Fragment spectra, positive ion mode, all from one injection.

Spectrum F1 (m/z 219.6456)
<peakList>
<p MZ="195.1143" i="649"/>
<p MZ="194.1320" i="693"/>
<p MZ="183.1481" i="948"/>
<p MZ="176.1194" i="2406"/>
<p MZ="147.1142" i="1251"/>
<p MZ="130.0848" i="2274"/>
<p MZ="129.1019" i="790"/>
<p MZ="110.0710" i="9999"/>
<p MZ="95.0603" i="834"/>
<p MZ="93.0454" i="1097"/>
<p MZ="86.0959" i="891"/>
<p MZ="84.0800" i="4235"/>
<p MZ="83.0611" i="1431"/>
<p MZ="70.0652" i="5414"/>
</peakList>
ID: No formula scored well. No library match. Observed at 25 s.

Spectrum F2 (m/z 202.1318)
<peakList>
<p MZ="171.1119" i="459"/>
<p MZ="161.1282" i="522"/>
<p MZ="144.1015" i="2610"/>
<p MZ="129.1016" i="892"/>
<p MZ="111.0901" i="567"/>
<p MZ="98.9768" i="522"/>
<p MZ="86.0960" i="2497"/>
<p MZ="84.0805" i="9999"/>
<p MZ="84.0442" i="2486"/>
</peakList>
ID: Low-mass fragments fit 86.0960 C5H12N+, 84.0805 C5H10N+. No formula scored well. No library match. Observed at 27 s.

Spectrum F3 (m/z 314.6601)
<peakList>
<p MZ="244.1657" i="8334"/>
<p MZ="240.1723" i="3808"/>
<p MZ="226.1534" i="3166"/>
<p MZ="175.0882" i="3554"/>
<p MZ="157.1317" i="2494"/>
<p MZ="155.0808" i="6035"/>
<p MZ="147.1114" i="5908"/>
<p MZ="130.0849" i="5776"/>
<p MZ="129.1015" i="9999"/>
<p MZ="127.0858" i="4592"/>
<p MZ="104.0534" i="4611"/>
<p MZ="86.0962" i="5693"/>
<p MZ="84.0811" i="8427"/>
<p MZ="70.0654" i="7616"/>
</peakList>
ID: Low-mass fragments fit 86.0962 C5H12N+, 84.0811 C5H10N+, 70.0654 C4H8N+. No formula scored well. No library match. Observed at 30 s.

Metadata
Sample origin: Mus musculus
Mass spectrometer: impact
Preparation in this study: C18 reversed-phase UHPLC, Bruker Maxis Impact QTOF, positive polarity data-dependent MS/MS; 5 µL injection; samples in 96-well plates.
Method: C18 RP-UHPLC, Bruker Maxis Impact, positive mode LC-MS/MS
